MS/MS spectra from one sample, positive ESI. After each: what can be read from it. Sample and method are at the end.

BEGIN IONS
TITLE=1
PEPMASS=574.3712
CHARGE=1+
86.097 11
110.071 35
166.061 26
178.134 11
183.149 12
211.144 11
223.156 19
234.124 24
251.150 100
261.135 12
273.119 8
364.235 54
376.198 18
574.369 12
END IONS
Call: Ion C29H48N7O5+, likely [M+H]+ of C29H47N7O5; structure open. Likely class: Carboxylic acids and derivatives. Retention 2.8 min.
Fragment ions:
- m/z 574.369 precursor
- m/z 376.198 C18H26N5O4+
- m/z 364.235 C18H30N5O3+
- m/z 261.135 C13H17N4O2+
- m/z 251.150 C12H19N4O2+
- m/z 234.124 C12H16N3O2+
- m/z 223.156 C11H19N4O+
- m/z 211.144 C11H19N2O2+
- m/z 183.149 C10H19N2O+
- m/z 178.134 C10H16N3+
- m/z 166.061 C7H8N3O2+
- m/z 110.071 C5H8N3+
- m/z 86.097 C5H12N+

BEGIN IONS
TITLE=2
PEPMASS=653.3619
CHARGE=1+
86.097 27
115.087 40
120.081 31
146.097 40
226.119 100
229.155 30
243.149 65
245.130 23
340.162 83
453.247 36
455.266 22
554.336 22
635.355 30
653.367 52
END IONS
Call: By mass alone: 146.097 C10H12N+, 120.081 C8H10N+, 115.087 C5H11N2O+, 86.097 C5H12N+. Commonly read as 120.081 (phenylalanine immonium), 86.097 (leucine or isoleucine immonium), though other structures fit. No confident formula. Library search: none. Retention 2.9 min.

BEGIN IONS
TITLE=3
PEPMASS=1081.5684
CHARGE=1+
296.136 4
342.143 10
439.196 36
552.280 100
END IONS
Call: Best ion formula, uncertain: C54H78N10NaO12+. Some main peaks are unassigned, so the spectrum may be mixed. Retention 2.8 min.

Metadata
Source: Bacillus subtilis
MS platform: Q Exactive
Medium: LB
Material: whole cells
Dataset: Bacilus subtilis fungus interaction II
